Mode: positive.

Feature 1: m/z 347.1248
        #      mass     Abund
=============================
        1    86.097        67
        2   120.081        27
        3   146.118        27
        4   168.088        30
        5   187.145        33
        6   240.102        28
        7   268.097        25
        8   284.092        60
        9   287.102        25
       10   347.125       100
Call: Formula candidates: C17H19N2O6+ (score 0.83, explains 86%). Top candidate: [M+H]+ of C17H18N2O6. If C17H19N2O6+: fragments: 287.102 C15H15N2O4+, 284.092 C16H14NO4+, 268.097 C16H14NO3+, 240.102 C15H14NO2+, 120.081 C8H10N+, 86.097 C5H12N+. It comes off at 2.5 min.

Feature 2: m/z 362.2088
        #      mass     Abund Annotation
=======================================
        1    70.066        33  C4H8N+
        2    72.081        50 C4H10N+
        3    84.081        15 C5H10N+
        4    86.097        33 C5H12N+
        5   116.071       100 C5H10NO2+
        6   120.081        75 C8H10N+
        7   129.103        10 C6H13N2O+
        8   219.150        51 C13H19N2O+
        9   220.153         8
       10   247.144        15 C14H19N2O2+
Call: Tentatively Val-Phe-Pro, CC(C)C(N)C(=O)NC(Cc1ccccc1)C(=O)N1CCCC1C(=O)O or a related isomer (C19H27N3O4, [M+H]+). Likely class: Carboxylic acids and derivatives. It comes off at 2.5 min.
Possible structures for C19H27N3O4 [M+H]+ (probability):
  Val-Phe-Pro, CC(C)C(N)C(=O)NC(Cc1ccccc1)C(=O)N1CCCC1C(=O)O 0.43
  none of these 0.57

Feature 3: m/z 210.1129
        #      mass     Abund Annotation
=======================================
        1    70.066        24  C4H8N+
        2    86.097        24 C5H12N+
        3   124.076       100 C7H10NO+ loss of C4H6O2
        4   133.102        31 C10H13+ loss of CH3NO3
        5   152.108        20 C9H14NO+ loss of C2H2O2
        6   164.107        36 C10H14NO+ loss of CH2O2
        7   166.123        27 C10H16NO+ loss of CO2
        8   192.103        38 C11H14NO2+ loss of H2O
        9   194.118        68
       10   210.113        53 C11H16NO3+ precursor
Call: Best ion formula, uncertain: C11H16NO3+. A better scan would help confirm this. It comes off at 2.5 min.

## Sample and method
Source: Homo sapiens
MS platform: Q Exactive
Material: feces
Extract: methanol-water (1:1)
Treatment: omnivore diet
Material form: aqueous
Method: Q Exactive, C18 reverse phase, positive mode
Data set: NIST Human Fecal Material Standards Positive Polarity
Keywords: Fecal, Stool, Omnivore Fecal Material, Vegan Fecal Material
